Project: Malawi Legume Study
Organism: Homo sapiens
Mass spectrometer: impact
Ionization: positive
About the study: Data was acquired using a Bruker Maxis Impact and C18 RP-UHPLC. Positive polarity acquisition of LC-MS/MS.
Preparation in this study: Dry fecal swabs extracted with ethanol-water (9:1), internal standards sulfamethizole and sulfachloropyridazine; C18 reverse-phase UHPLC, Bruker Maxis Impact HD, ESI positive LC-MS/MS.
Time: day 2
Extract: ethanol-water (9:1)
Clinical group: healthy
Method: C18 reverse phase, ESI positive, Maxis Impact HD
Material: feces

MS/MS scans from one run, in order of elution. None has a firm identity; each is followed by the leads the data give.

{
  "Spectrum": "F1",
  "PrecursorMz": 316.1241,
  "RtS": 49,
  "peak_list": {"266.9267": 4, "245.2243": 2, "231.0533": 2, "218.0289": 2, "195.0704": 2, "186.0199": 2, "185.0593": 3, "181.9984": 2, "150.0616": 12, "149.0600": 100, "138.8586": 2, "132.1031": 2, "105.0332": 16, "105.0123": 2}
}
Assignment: Ion formula probably C18H19O5+. The selected precursor is its M+1 isotope peak.

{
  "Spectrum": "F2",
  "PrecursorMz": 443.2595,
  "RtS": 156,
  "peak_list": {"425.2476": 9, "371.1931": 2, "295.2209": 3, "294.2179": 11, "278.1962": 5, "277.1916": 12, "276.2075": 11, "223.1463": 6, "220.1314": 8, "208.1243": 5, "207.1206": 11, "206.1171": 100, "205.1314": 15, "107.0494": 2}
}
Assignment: Ranked ion formulas (unconfirmed): C25H35N2O5+ 0.15; C22H39N2O5S+ 0.13.

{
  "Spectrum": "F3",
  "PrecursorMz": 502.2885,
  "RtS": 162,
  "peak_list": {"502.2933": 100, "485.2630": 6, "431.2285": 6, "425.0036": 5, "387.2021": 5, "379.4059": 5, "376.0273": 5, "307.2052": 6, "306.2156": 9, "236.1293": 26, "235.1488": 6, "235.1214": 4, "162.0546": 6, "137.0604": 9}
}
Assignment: Ion formula probably C27H40N3O6+. A better scan would help confirm this.

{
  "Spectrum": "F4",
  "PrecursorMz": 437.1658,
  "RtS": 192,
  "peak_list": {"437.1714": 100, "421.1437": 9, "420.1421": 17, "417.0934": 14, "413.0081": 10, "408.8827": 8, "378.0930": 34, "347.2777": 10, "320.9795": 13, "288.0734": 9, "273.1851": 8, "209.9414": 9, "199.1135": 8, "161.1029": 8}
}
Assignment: Mass differences fit NH3 to 420.1421, C3H9N to 378.0930.

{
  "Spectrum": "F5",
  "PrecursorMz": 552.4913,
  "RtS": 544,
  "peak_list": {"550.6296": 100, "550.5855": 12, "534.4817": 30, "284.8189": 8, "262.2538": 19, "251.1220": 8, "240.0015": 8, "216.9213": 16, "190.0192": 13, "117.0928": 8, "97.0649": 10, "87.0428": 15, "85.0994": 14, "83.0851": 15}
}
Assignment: Mass differences fit H2O to 534.4817. Fragments with one fitting formula: 83.0851 C6H11+.
